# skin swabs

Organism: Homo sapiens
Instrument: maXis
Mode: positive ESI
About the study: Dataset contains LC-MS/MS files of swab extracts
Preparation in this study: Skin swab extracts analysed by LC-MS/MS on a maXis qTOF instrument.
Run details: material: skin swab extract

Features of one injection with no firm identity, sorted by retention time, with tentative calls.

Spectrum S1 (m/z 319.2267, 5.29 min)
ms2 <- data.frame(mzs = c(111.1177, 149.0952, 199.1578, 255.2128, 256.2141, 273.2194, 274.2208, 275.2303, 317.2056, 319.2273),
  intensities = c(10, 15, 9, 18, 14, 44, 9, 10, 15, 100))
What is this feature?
Likely formula C20H30O3 ([M+H]+, ion C20H31O3+).
Structure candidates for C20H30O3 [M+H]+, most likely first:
  Isosteviol, CC12CCC3C(CCC4C(C)(C(=O)O)CCCC34C)(CC1=O)C2: 0.32
  something else: 0.68
Peaks:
  319.2273 C20H31O3+ precursor
  273.2194 C19H29O+
  255.2128 C19H27+
  149.0952 C10H13O+
  111.1177 C8H15+

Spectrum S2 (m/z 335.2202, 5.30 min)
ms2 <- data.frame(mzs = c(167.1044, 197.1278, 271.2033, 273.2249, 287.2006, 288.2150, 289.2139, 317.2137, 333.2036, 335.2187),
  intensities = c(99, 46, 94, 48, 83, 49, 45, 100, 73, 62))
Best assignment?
Likely formula C20H30O4 ([M+H]+, ion C20H31O4+).

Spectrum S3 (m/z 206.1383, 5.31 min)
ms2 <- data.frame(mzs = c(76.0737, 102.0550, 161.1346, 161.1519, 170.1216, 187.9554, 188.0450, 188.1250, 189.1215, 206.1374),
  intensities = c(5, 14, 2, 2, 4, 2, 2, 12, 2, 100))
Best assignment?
The ion is C9H20NO4+. This scan alone may not settle the call.

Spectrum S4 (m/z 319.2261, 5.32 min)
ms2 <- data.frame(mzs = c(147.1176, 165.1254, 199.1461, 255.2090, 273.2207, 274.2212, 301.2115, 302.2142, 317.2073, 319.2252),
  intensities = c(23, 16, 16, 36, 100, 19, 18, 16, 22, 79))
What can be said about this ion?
The ion is C20H31O3+.

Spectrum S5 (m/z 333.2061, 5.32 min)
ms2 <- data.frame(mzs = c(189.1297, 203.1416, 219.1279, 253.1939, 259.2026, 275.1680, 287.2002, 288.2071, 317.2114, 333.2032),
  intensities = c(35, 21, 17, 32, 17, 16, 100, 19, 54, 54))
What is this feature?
The ion is C20H29O4+.

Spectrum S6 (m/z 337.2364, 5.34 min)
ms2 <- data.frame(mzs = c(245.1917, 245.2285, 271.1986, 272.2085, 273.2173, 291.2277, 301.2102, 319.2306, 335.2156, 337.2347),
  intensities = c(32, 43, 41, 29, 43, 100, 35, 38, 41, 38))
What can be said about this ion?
The ion is C20H33O4+. Some main peaks are unassigned, so the spectrum may be mixed.

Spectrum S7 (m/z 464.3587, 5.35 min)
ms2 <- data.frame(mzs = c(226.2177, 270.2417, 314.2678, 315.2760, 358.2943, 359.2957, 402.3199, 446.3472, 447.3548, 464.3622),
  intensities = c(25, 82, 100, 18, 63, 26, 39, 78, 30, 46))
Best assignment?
Likely formula C24H49NO7 ([M+H]+, ion C24H50NO7+).
Structure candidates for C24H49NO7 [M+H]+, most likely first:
  CCCCCCCCCCCC(=O)N(CCOCCOCCO)CCOCCOCCO (in silico): 0.22
  something else: 0.78
Peaks:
  464.3622 C24H50NO7+ precursor
  446.3472 C24H48NO6+
  402.3199 C22H44NO5+
  358.2943 C20H40NO4+
  314.2678 C18H36NO3+
  270.2417 C16H32NO2+
  226.2177 C14H28NO+

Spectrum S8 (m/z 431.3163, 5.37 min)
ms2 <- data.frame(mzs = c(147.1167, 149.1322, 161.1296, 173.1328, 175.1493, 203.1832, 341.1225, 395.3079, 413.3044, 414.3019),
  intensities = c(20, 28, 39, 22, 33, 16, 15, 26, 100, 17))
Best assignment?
Ion formula probably C27H43O4+.
Peaks:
  413.3044 C27H41O3+
  175.1493 C13H19+
  173.1328 C13H17+
  149.1322 C11H17+
  147.1167 C11H15+

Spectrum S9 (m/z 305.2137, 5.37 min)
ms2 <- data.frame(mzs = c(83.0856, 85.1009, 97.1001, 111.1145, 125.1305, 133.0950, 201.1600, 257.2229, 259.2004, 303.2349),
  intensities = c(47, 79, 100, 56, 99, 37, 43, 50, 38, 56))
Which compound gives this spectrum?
Ion formula probably C19H29O3+. This scan alone may not settle the call. Some main peaks are unassigned, so the spectrum may be mixed.

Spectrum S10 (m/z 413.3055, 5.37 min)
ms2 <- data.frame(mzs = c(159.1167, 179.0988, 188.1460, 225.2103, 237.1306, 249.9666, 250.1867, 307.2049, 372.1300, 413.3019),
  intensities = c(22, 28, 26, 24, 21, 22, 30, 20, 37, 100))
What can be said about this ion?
Ion formula probably C27H41O3+. This scan alone may not settle the call. Some main peaks are unassigned, so the spectrum may be mixed.

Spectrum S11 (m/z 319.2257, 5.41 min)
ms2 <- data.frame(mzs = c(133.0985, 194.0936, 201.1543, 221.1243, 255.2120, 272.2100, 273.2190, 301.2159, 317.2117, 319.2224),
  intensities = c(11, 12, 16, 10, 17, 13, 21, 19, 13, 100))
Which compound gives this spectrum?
Likely formula C20H30O3 ([M+H]+, ion C20H31O3+).

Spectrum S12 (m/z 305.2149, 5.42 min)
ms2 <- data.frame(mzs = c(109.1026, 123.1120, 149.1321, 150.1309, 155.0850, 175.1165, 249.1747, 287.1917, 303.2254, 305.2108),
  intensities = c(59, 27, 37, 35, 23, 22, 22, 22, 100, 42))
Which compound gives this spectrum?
Ion formula probably C16H33O3S+. This scan alone may not settle the call.

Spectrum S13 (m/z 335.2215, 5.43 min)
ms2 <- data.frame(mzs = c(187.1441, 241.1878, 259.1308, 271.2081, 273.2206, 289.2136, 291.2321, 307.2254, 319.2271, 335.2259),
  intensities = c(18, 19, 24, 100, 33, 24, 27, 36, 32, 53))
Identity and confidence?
Precursor loses CO to 307.2254, CO2 to 291.2321, CH2O2 to 289.2136, CH2O2 + H2O to 271.2081. Tentative formulas, best first: C20H31O4+, score 0.74. Top candidate: [M+H]+ of C20H30O4. Assuming C20H31O4+: peaks explained: 307.2254 C19H31O3+, 291.2321 C19H31O2+, 289.2136 C19H29O2+, 273.2206 C19H29O+, 271.2081 C19H27O+. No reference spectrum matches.

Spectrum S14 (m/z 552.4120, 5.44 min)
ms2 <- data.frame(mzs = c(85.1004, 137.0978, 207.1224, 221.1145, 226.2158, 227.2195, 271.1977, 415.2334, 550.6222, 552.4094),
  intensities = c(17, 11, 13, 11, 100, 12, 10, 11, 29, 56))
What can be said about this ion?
Small ions: 137.0978 C9H13O+, 85.1004 C6H13+. No formula scored well. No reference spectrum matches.

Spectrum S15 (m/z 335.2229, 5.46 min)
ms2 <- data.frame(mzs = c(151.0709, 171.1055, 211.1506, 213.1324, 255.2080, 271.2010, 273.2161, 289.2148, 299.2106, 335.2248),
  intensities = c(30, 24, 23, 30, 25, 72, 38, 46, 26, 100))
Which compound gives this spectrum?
Ion formula probably C20H31O4+. Some main peaks are unassigned, so the spectrum may be mixed.

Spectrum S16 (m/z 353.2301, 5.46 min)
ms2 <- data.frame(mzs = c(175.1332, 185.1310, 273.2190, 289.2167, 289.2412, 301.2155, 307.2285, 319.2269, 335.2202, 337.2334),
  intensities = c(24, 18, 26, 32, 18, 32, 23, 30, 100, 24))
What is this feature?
Ion formula probably C20H33O5+.

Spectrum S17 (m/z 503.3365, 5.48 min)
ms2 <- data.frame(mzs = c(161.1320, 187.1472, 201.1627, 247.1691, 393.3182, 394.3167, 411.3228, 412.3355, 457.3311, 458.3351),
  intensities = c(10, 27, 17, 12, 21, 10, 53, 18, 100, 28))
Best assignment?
Likely formula C30H46O6 ([M+H]+, ion C30H47O6+).
Structure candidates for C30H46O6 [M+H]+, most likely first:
  CC1(C)CCC2(C(=O)O)CCC3(C)C(=CCC4C(C)(CC(=O)O)C(C(C)(C)C(=O)O)CCC43C)C2C1: 0.14
  Medicagenic acid, CC1(C)CCC2(C(=O)O)CCC3(C)C(=CCC4C5(C)CC(O)C(O)C(C)(C(=O)O)C5CCC43C)C2C1: 0.08
  C=C(C)C1CCC2(C(=O)O)CCC3(C)C(CCC4C(C)(CC(=O)O)C(C(C)(C)C(=O)O)CCC43C)C12: 0.04
  something else: 0.74
Peaks:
  457.3311 C29H45O4+
  411.3228 C28H43O2+
  247.1691 C16H23O2+
  201.1627 C15H21+
  187.1472 C14H19+
  161.1320 C12H17+

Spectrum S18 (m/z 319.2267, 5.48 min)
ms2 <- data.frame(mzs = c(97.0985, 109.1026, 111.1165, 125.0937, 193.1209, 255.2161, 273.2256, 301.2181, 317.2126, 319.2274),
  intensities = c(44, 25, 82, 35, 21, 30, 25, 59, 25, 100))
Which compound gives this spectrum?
The ion is C20H31O3+.

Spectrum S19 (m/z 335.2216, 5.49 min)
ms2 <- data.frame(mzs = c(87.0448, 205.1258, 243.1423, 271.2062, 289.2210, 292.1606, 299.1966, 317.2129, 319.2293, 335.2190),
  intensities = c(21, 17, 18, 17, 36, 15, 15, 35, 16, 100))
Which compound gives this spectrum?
Likely formula C20H30O4 ([M+H]+, ion C20H31O4+).

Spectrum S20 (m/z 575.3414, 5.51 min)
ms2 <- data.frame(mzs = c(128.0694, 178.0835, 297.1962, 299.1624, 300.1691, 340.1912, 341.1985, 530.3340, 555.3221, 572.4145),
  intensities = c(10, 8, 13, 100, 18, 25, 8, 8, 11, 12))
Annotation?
Tentative formulas, best first: C30H47N4O7+, score 0.13. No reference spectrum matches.

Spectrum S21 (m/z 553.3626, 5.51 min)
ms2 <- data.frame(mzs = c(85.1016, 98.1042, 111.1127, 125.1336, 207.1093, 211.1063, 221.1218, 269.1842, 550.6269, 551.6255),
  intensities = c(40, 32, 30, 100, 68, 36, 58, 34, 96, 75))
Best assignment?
Small ions: 125.1336 C9H17+, 85.1016 C6H13+. No formula scored well. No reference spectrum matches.

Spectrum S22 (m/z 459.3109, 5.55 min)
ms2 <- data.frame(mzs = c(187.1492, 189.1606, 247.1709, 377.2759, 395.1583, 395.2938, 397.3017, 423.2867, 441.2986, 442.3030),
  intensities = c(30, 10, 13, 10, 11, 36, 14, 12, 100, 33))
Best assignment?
Likely formula C28H42O5 ([M+H]+, ion C28H43O5+).
Peaks:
  441.2986 C28H41O4+
  423.2867 C28H39O3+
  395.2938 C27H39O2+
  247.1709 C16H23O2+
  187.1492 C14H19+

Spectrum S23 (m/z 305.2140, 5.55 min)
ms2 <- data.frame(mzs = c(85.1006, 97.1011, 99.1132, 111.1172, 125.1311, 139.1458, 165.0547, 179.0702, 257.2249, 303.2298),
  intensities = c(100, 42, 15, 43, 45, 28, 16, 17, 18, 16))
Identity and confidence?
Ion formula probably C16H33O3S+. This scan alone may not settle the call.
Peaks:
  125.1311 C9H17+
  111.1172 C8H15+
  97.1011 C7H13+
  85.1006 C6H13+

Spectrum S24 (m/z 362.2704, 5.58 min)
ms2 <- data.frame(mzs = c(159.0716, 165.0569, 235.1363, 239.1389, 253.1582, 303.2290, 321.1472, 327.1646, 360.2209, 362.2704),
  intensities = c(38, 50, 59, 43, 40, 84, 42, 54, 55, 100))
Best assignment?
Ion formula probably C22H36NO3+. This scan alone may not settle the call. Some main peaks are unassigned, so the spectrum may be mixed.

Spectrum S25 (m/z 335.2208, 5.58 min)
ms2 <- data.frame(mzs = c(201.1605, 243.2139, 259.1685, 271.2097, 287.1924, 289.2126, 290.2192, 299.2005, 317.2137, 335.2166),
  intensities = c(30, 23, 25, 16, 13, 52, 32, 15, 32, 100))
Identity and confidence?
Precursor loses 2 H2O to 299.2005, CH2O2 to 289.2126. No formula scored well. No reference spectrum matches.

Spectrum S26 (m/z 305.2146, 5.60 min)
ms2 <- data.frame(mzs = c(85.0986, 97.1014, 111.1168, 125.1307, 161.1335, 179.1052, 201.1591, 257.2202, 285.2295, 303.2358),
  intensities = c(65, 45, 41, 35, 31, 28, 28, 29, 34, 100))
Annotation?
Ion formula probably C16H33O3S+. This scan alone may not settle the call. Some main peaks are unassigned, so the spectrum may be mixed.

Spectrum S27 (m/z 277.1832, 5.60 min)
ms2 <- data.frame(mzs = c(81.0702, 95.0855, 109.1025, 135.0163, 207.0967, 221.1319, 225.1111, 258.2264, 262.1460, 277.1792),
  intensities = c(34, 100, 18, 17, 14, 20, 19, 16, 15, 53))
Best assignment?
Small ions: 109.1025 C8H13+. No formula scored well. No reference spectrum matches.

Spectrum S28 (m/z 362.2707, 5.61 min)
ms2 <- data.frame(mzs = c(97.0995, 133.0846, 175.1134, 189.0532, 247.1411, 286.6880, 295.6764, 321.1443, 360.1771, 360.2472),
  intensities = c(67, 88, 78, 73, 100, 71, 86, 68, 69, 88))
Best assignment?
Ion formula probably C22H36NO3+. This scan alone may not settle the call.

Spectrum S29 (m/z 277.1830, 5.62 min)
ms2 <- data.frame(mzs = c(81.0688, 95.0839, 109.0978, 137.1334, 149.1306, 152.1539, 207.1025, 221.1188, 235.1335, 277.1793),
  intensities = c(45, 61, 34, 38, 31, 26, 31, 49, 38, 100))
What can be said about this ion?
Precursor loses C4H8 to 221.1188. Small ions: 137.1334 C10H17+. Tentative formulas, best first: C14H29O3S+, score 0.09. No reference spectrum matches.

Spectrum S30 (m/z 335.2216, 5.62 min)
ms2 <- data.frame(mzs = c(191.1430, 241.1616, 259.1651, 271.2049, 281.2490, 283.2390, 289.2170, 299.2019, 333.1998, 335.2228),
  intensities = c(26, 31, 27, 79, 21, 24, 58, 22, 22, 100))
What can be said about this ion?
Likely formula C20H30O4 ([M+H]+, ion C20H31O4+).

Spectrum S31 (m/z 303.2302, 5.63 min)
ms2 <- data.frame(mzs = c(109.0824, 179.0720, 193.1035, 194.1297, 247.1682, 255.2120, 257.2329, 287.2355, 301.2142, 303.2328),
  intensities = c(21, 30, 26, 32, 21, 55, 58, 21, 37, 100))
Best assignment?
The ion is C20H31O2+. This scan alone may not settle the call.

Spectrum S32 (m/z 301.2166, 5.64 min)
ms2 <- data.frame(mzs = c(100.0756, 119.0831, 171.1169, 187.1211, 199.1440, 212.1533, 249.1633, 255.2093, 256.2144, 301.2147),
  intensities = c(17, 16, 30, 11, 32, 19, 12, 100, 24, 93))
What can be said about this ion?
Ion formula probably C20H29O2+.
Peaks:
  301.2147 C20H29O2+ precursor
  255.2093 C19H27+
  249.1633 C19H21+
  171.1169 C13H15+

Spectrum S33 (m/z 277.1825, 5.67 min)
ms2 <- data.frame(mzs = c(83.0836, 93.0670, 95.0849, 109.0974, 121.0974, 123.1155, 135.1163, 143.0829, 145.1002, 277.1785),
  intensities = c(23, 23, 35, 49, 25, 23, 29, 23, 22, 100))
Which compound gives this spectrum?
Small ions: 83.0836 C6H11+. No formula scored well. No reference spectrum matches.

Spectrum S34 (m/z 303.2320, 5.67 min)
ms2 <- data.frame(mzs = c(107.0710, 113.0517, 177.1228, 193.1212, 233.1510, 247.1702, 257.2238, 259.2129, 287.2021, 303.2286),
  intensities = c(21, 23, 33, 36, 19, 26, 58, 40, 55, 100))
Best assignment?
The ion is C20H31O2+. Some main peaks are unassigned, so the spectrum may be mixed.
